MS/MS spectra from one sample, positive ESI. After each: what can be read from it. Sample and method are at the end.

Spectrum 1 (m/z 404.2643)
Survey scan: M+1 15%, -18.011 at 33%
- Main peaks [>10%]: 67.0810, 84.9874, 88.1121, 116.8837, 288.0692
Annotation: Best ion formula, uncertain: C20H38NO7+. Another ion of the same compound would help confirm this. Some main peaks are unassigned, so the spectrum may be mixed. RT 10.4 min. Collision energy 30.

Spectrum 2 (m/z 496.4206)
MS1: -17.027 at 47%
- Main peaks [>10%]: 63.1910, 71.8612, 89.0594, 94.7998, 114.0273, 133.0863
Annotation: The ion is C26H58NO7+. A better scan would help confirm this. Some main peaks are unassigned, so the spectrum may be mixed. RT 10.4 min. Collision energy 30.

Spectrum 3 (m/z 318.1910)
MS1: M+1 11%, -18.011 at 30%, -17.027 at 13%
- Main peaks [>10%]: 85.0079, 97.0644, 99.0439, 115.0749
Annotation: The ion is C15H28NO6+. A better scan would help confirm this. RT 10.4 min. Collision energy 30.
Fragment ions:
97.0644 C6H9O+
99.0439 C5H7O2+
115.0749 C6H11O2+

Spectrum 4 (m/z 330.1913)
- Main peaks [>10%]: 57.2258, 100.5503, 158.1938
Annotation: Best ion formula, uncertain: C16H28NO6+. A better scan would help confirm this. Some main peaks are unassigned, so the spectrum may be mixed. The spectrum may be mixed. RT 10.4 min. Collision energy 30.

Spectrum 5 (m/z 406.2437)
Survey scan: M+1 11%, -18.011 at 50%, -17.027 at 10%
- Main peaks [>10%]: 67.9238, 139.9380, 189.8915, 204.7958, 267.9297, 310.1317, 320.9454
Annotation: Best ion formula, uncertain: C19H36NO8+. A better scan would help confirm this. Some main peaks are unassigned, so the spectrum may be mixed. RT 10.4 min. Collision energy 30.

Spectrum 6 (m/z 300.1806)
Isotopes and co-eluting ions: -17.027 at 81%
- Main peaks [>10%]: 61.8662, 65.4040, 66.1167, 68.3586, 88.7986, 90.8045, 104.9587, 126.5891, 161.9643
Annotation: Best ion formula, uncertain: C15H26NO5+. A better scan would help confirm this. Some main peaks are unassigned, so the spectrum may be mixed. RT 10.4 min. Collision energy 30.

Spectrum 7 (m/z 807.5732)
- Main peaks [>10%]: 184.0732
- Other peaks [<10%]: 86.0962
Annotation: Likely the lipid PC 38:6 (C46H80NO8P, [M+H]+). What was isolated is the M+1 isotope of that ion. The spectrum may be mixed. RT 10.4 min. Collision energy 30.

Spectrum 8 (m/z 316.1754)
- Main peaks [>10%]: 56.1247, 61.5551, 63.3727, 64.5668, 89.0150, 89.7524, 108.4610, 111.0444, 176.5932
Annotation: Best ion formula, uncertain: C15H26NO6+. Some main peaks are unassigned, so the spectrum may be mixed. The spectrum may be mixed. RT 10.4 min. Collision energy 30.

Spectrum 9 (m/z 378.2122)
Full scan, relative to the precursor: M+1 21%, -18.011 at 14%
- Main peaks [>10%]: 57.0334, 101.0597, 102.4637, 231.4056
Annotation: Best ion formula, uncertain: C17H32NO8+. A better scan would help confirm this. RT 10.4 min. Collision energy 30.
Fragment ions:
57.0334 C3H5O+
101.0597 C5H9O2+

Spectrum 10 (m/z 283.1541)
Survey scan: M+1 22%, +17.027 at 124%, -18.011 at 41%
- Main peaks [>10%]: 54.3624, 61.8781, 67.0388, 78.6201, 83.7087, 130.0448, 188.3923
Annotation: Best ion formula, uncertain: C15H23O5+. Another ion of the same compound would help confirm this. Some main peaks are unassigned, so the spectrum may be mixed. RT 10.4 min. Collision energy 30.

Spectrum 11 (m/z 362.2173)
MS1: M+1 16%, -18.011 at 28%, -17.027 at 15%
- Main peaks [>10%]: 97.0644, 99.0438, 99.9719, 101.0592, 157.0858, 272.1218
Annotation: Best ion formula, uncertain: C17H32NO7+. A better scan would help confirm this. RT 10.4 min. Collision energy 30.
Possible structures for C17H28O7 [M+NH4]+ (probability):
[6-oxo-6-(2-prop-2-enoyloxyethoxy)hexyl] 6-hydroxyhexanoate, C=CC(=O)OCCOC(=O)CCCCCOC(=O)CCCCCO (11%)
something else (89%)
Fragment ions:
97.0644 C6H9O+
99.0438 C5H7O2+
101.0592 C5H9O2+
157.0858 C8H13O3+

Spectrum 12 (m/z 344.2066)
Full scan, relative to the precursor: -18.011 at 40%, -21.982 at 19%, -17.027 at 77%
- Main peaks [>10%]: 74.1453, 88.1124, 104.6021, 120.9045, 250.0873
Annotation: Best ion formula, uncertain: C17H30NO6+. Another ion of the same compound would help confirm this. Some main peaks are unassigned, so the spectrum may be mixed. RT 10.4 min. Collision energy 30.

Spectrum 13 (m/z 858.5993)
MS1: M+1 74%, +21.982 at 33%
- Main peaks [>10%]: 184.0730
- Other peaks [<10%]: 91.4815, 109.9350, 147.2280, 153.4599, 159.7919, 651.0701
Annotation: Ion C50H85NO8P+, likely [M+H]+ of C50H84NO8P; structure open. Likely class: Glycerophospholipids. RT 10.4 min. Collision energy 30.
Fragment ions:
184.0730 C5H15NO4P+

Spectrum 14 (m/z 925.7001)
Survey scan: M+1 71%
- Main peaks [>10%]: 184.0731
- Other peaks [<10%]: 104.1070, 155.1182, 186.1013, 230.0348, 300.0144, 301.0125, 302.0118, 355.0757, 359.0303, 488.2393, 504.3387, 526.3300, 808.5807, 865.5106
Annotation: Tentatively the lipid PC 44:5;O (C52H94NO9P, [M+NH4]+). RT 10.4 min. Collision energy 30.
Fragment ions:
104.1070 C5H14NO+
184.0731 C5H15NO4P+

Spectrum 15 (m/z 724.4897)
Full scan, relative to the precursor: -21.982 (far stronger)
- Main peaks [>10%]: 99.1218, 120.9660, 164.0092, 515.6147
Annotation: Best ion formula, uncertain: C38H72NNaO8P+. A better scan would help confirm this. Some main peaks are unassigned, so the spectrum may be mixed. RT 10.4 min. Collision energy 30.

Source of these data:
Organism: Caenorhabditis elegans
Mass spectrometer: Thermo Orbitrap ID-X Tribrid
Sample: genotype: osm-8(dr170) ptr-23(dr180) double mutant; method: positive mode lipidomics, C18; time: day 1 adult; medium: NGM plates with OP50, 51 mM NaCl; material: whole worms (day 1 adults); chromatography: Reversed phase; Thermo Accucore Vanquish C18+ UHPLC (100 x 2.1mm, 1.5um)
Title: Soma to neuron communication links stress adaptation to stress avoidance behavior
